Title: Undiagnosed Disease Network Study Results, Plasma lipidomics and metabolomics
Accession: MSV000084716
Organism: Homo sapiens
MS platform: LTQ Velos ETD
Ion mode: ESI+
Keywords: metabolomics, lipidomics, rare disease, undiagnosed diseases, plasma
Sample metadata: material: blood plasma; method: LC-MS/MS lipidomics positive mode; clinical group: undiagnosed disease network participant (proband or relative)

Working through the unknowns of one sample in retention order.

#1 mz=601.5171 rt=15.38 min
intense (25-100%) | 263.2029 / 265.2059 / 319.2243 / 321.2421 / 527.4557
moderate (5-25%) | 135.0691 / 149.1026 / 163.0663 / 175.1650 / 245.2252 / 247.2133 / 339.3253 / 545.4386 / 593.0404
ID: Best ion formula, uncertain: C39H69O4+.

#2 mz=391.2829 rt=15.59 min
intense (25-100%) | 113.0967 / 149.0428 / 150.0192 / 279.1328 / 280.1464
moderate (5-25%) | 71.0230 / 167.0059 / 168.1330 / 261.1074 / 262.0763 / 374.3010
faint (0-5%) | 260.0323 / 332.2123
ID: Best ion formula, uncertain: C24H39O4+. A better scan would help confirm this. Some main peaks are unassigned, so the spectrum may be mixed.

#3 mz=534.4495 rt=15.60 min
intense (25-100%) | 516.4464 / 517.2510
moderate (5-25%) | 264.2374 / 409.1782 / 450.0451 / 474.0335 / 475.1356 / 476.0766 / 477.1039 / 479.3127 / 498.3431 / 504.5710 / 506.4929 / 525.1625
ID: Best ion formula, uncertain: C33H60NO4+. Some main peaks are unassigned, so the spectrum may be mixed.

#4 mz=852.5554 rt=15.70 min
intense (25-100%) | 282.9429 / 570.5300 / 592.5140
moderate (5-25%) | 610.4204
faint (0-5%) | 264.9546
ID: Best ion formula, uncertain: C43H83NO13P+. Another ion of the same compound would help confirm this.

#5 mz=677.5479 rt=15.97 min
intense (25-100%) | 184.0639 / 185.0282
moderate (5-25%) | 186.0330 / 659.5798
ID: Best ion formula, uncertain: C37H76N2O6P+. What was isolated is the M+2 isotope of that ion.

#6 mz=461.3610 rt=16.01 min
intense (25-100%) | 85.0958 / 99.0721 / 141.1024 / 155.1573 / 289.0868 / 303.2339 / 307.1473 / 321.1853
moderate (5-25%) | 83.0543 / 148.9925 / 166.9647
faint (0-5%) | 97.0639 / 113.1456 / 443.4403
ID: Best ion formula, uncertain: C29H49O4+. A better scan would help confirm this. Some main peaks are unassigned, so the spectrum may be mixed.

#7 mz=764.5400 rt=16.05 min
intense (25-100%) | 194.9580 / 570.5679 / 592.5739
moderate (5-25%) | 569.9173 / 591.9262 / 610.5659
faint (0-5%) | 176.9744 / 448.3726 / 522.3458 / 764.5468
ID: Best ion formula, uncertain: C40H79NO10P+. A better scan would help confirm this.

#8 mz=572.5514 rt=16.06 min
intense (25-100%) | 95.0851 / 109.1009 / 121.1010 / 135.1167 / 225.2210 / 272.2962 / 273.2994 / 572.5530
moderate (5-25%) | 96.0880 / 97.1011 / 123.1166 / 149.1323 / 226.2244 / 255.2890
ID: Low-mass fragments fit 149.1323 C11H17+, 135.1167 C10H15+, 123.1166 C9H15+, 121.1010 C9H13+, 109.1009 C8H13+, 97.1011 C7H13+, 95.0851 C7H11+.

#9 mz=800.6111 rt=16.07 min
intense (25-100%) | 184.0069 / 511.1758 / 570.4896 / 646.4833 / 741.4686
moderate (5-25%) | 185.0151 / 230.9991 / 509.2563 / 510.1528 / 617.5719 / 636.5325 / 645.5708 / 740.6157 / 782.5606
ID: Best ion formula, uncertain: C45H87NO8P+. A better scan would help confirm this.

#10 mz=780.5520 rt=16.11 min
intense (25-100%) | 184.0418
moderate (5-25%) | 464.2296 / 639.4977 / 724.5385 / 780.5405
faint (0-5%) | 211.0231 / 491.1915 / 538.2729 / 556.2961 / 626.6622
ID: Best ion formula, uncertain: C44H79NO8P+. A better scan would help confirm this.

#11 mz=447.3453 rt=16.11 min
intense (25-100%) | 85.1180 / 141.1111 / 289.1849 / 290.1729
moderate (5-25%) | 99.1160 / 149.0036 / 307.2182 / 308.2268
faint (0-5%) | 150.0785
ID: Best ion formula, uncertain: C28H47O4+. A better scan would help confirm this. Some main peaks are unassigned, so the spectrum may be mixed.

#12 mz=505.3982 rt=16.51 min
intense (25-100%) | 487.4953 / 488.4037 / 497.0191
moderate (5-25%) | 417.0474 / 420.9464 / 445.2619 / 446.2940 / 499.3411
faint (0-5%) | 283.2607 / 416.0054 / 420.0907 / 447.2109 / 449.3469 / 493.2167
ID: Best ion formula, uncertain: C30H53N2O4+. A better scan would help confirm this. Some main peaks are unassigned, so the spectrum may be mixed.

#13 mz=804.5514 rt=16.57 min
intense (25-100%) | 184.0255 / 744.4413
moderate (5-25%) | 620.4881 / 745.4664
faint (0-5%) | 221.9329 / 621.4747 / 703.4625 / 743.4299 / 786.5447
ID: Best ion formula, uncertain: C46H79NO8P+. A better scan would help confirm this.

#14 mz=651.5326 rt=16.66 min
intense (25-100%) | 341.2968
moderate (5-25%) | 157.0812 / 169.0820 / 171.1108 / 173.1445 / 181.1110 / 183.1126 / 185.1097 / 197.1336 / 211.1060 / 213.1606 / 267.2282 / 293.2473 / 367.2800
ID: Ion formula C43H71O4+; adduct and structure open. A better scan would help confirm this. Some main peaks are unassigned, so the spectrum may be mixed.

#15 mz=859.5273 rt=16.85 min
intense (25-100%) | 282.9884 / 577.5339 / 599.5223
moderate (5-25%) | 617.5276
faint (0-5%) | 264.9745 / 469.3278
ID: Best ion formula, uncertain: C43H81NaO13P+. A better scan would help confirm this.

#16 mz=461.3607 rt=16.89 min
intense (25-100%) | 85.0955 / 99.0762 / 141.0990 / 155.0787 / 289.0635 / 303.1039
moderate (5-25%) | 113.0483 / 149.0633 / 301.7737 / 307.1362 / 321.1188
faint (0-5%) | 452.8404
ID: Best ion formula, uncertain: C29H49O4+. A better scan would help confirm this. Some main peaks are unassigned, so the spectrum may be mixed.

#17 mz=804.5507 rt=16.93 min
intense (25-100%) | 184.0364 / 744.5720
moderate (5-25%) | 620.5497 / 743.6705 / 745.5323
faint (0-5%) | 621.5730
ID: Ion C46H79NO8P+, likely [M+H]+ of C46H78NO8P; structure open.
Annotated peaks: 184.0364 C4H11NO5P+

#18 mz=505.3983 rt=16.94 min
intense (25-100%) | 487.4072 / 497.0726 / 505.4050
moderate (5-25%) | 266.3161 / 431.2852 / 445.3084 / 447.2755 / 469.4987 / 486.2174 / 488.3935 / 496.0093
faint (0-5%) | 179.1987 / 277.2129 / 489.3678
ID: Best ion formula, uncertain: C30H53N2O4+. A better scan would help confirm this. Some main peaks are unassigned, so the spectrum may be mixed.

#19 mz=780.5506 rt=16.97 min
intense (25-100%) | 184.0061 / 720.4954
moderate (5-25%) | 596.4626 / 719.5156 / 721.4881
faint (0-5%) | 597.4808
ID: Ion C44H79NO8P+, likely [M+H]+ of C44H78NO8P; structure open. Likely class: Glycerophospholipids.
Annotated peaks: 596.4626 C31H67NO7P+; 720.4954 C41H71NO7P+

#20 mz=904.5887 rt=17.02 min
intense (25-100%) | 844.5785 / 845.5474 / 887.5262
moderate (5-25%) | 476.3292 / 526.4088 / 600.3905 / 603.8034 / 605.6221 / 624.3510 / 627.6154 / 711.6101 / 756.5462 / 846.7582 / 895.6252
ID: Best ion formula, uncertain: C47H87NO13P+.

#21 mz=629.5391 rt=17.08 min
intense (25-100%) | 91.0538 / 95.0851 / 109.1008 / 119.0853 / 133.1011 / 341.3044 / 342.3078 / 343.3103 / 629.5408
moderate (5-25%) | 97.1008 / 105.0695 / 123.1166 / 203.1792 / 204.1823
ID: Best ion formula, uncertain: C41H71O4+. What was isolated is the M+2 isotope of that ion.

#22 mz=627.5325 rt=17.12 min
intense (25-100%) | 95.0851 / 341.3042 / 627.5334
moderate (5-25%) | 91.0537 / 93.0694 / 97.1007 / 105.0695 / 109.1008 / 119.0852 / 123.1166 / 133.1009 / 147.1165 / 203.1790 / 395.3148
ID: Best ion formula, uncertain: C41H71O4+.
Annotated peaks: 91.0537 C7H7+; 93.0694 C7H9+; 95.0851 C7H11+; 97.1007 C7H13+; 105.0695 C8H9+; 109.1008 C8H13+; 119.0852 C9H11+; 123.1166 C9H15+; 133.1009 C10H13+; 147.1165 C11H15+; 203.1790 C15H23+; 341.3042 C21H41O3+; 395.3148 C24H43O4+; 627.5334 C41H71O4+ (precursor)

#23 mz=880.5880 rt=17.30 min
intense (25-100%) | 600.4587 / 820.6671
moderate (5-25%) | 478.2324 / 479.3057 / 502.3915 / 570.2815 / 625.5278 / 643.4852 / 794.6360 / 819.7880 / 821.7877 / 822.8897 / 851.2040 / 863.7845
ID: Best ion formula, uncertain: C45H87NO13P+. A better scan would help confirm this.

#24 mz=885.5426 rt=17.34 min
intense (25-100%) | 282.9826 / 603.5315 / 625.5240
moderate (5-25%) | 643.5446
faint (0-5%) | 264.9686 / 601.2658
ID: Best ion formula, uncertain: C45H83NaO13P+. Another ion of the same compound would help confirm this.
Annotated peaks: 282.9826 C5H9NaO10P+

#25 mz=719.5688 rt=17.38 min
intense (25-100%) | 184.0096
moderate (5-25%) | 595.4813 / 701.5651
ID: Best ion formula, uncertain: C39H80N2O7P+. A better scan would help confirm this.

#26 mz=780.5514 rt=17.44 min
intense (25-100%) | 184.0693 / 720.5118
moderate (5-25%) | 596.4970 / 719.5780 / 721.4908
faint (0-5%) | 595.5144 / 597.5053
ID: Best ion formula, uncertain: C44H79NO8P+.

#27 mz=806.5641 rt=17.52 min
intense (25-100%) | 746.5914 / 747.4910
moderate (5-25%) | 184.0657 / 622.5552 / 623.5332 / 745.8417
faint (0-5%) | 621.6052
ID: Best ion formula, uncertain: C46H81NO8P+. A better scan would help confirm this.

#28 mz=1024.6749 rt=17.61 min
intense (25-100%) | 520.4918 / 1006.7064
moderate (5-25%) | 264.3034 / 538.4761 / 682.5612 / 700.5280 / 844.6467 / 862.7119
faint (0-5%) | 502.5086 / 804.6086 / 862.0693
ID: Best ion formula, uncertain: C52H98NO18+. A better scan would help confirm this. Some main peaks are unassigned, so the spectrum may be mixed.

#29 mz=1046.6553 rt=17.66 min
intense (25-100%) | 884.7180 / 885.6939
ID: Best ion formula, uncertain: C52H97NNaO18+. A better scan would help confirm this.
